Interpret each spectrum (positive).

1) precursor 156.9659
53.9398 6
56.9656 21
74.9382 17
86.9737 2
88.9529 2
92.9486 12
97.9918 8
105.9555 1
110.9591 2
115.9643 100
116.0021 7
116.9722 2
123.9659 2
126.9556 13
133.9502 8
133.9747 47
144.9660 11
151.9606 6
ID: Likely inorganic or metal-containing ion. Eluted at 933 s.

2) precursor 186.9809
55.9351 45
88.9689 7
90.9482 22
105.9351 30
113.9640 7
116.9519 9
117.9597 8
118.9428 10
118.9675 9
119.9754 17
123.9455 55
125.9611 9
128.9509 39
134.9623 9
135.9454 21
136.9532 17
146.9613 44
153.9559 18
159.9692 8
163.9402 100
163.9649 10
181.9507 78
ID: Likely inorganic or metal-containing ion. Eluted at 935 s.

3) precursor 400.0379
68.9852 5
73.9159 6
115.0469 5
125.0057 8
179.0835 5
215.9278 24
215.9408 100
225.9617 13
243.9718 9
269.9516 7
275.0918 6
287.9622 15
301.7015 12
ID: Likely inorganic or metal-containing ion. Eluted at 936 s.

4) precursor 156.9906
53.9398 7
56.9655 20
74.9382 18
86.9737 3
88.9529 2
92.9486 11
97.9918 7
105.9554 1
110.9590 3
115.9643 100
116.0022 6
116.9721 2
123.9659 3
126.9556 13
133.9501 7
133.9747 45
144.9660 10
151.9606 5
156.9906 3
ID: Likely inorganic or metal-containing ion. Eluted at 937 s.

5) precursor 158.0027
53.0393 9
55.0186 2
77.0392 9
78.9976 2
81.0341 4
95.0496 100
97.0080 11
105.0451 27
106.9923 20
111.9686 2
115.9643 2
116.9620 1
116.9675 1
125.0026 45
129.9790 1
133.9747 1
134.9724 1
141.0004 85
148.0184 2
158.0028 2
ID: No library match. Formula: undetermined. Eluted at 939 s.

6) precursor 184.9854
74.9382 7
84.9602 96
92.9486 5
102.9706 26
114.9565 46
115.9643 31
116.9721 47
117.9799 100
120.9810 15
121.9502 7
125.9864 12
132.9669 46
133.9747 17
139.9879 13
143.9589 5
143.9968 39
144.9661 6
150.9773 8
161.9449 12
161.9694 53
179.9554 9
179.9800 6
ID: Likely inorganic or metal-containing ion. Eluted at 942 s.

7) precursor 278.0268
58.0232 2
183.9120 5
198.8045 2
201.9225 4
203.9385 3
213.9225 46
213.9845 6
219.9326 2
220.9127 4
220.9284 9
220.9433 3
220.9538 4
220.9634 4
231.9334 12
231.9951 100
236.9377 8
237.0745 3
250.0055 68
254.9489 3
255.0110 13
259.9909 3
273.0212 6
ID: Likely metal adduct ion. Eluted at 943 s.

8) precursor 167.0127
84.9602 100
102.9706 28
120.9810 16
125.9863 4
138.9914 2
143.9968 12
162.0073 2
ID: Likely inorganic or metal-containing ion. Eluted at 943 s.

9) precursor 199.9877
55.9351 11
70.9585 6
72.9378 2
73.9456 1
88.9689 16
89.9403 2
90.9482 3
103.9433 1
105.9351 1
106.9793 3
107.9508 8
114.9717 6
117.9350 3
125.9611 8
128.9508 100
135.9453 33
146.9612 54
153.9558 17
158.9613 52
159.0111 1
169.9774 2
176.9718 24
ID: Likely inorganic or metal-containing ion. Eluted at 945 s.

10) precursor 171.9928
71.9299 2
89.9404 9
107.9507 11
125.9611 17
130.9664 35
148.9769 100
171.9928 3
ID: Likely inorganic or metal-containing ion. Eluted at 945 s.

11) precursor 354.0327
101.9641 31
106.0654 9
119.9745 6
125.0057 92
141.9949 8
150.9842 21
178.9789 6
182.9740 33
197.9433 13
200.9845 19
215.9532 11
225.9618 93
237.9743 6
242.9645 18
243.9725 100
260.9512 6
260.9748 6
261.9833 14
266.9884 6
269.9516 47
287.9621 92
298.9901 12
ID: Likely inorganic or metal-containing ion. Eluted at 947 s.

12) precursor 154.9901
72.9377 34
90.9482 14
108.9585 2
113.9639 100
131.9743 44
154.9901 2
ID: Likely inorganic or metal-containing ion. Eluted at 947 s.

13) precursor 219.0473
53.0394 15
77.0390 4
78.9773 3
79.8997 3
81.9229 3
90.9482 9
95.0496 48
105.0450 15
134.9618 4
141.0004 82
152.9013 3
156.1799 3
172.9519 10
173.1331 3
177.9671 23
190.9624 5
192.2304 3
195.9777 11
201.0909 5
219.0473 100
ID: [M+H]+ of C12H10O2S; best candidate, uncertain: Diphenylsulfone, O=S(=O)(c1ccccc1)c1ccccc1. Eluted at 948 s.
Peak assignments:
m/z 53.0394 C4H5+
m/z 77.0390 C6H5+
m/z 95.0496 C6H7O+
m/z 141.0004 C6H5O2S+
m/z 219.0473 C12H11O2S+ (precursor)
Structure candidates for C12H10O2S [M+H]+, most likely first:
Diphenylsulfone, O=S(=O)(c1ccccc1)c1ccccc1, p=0.67
something else, p=0.33

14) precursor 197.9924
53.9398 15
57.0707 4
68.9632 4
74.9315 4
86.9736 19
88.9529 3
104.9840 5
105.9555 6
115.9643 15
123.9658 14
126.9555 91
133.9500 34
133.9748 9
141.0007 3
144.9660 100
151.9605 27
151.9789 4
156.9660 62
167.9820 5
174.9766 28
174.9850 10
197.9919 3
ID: Likely inorganic or metal-containing ion. Eluted at 949 s.

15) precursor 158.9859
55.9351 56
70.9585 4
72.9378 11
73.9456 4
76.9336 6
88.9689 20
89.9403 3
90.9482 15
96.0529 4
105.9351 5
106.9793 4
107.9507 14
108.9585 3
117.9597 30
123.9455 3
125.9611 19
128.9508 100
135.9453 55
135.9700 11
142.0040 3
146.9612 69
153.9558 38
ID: Likely inorganic or metal-containing ion. Eluted at 955 s.

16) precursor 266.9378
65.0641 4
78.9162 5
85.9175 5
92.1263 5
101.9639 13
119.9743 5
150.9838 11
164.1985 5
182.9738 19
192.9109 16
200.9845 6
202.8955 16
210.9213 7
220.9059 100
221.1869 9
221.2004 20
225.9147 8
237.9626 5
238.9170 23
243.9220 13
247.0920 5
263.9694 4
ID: Likely inorganic or metal-containing ion. Eluted at 957 s.

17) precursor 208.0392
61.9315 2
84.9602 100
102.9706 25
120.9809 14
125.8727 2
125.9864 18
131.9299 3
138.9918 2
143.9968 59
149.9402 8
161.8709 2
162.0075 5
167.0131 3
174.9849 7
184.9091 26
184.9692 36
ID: Likely inorganic or metal-containing ion. Eluted at 958 s.

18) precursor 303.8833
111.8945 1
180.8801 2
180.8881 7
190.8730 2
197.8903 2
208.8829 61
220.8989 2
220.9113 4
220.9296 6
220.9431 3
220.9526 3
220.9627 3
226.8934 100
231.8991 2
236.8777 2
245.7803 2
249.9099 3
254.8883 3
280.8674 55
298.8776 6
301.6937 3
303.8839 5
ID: Likely inorganic or metal-containing ion. Eluted at 958 s.

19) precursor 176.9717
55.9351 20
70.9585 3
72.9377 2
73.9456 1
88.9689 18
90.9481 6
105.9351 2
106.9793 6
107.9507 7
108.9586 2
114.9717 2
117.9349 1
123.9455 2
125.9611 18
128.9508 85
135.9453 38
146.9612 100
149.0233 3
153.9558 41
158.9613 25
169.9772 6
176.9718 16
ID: Likely inorganic or metal-containing ion. Eluted at 959 s.

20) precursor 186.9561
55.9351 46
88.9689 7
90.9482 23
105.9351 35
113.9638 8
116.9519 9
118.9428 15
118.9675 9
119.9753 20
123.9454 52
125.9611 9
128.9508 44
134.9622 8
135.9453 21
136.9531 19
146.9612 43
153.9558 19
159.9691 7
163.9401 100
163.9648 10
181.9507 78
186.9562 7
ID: Likely inorganic or metal-containing ion. Eluted at 963 s.

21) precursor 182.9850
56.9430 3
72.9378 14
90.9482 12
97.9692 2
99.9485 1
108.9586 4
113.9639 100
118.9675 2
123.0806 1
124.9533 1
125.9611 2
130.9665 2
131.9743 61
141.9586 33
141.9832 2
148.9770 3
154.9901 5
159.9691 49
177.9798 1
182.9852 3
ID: Likely inorganic or metal-containing ion. Eluted at 963 s.

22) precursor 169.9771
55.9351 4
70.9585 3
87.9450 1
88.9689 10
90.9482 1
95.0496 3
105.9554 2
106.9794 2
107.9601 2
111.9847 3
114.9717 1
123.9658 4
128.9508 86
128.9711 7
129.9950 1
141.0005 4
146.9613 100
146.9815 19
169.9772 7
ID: Likely inorganic or metal-containing ion. Eluted at 963 s.

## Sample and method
Mass spectrometer: Q-Exactive HF
Study design: An interlaboratory comparison of dissolved organic matter (DOM) samples analysed by LC-MS/MS in one lab. Samples include environmental and Synechococcus-derived DOM extracts, with dilution or mixing series, plus blanks and a QC mix.
Preparation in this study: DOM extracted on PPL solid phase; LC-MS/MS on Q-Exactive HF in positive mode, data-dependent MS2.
Method: Q-Exactive HF, positive mode, MS2
Run type: pooled QC
Project: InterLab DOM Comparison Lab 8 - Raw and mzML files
Keywords: InterLab DOM Samples
